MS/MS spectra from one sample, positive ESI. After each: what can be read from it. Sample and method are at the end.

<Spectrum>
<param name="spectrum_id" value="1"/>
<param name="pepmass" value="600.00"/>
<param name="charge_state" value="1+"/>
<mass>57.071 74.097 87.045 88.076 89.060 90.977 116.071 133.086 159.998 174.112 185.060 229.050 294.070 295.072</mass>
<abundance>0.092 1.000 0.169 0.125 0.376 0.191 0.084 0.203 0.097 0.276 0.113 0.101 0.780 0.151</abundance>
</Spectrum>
Fragments with one fitting formula: 133.086 C6H13O3+, 116.071 C5H10NO2+, 89.060 C4H9O2+, 88.076 C4H10NO+, 87.045 C4H7O2+, 74.097 C4H12N+. Commonly read as 133.086 (polyethylene glycol unit), 89.060 (polyethylene glycol unit), though other structures fit. RT = 362 s

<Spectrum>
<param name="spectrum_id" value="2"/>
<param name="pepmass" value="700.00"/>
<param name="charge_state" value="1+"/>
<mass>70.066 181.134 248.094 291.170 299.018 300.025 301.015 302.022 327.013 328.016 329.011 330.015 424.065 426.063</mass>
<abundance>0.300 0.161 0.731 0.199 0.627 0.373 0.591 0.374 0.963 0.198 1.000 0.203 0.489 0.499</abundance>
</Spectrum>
Fragments with one fitting formula: 70.066 C4H8N+. Commonly read as 70.066 (proline immonium), though other structures fit. RT = 362 s

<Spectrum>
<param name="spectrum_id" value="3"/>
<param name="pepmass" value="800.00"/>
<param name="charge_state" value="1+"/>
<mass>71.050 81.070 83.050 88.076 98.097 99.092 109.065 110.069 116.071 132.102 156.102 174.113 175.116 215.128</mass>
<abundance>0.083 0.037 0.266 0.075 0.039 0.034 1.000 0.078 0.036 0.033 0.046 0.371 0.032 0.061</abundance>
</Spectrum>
Fragments with one fitting formula: 174.113 C8H16NO3+, 109.065 C7H9O+, 88.076 C4H10NO+, 83.050 C5H7O+, 71.050 C4H7O+. RT = 362 s

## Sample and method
Acquired on: Q Exactive HF
Preparation in this study: Natural product mixture at 5 ug/mL; Q Exactive HF; acquisition modes DDA, DIA (SWATH-like) and AIF.
Sample: dose: 5 ug/mL; run type: standard; method: data-independent acquisition (DIA/SWATH), Q Exactive HF; material: mixture of natural product standards
Dataset: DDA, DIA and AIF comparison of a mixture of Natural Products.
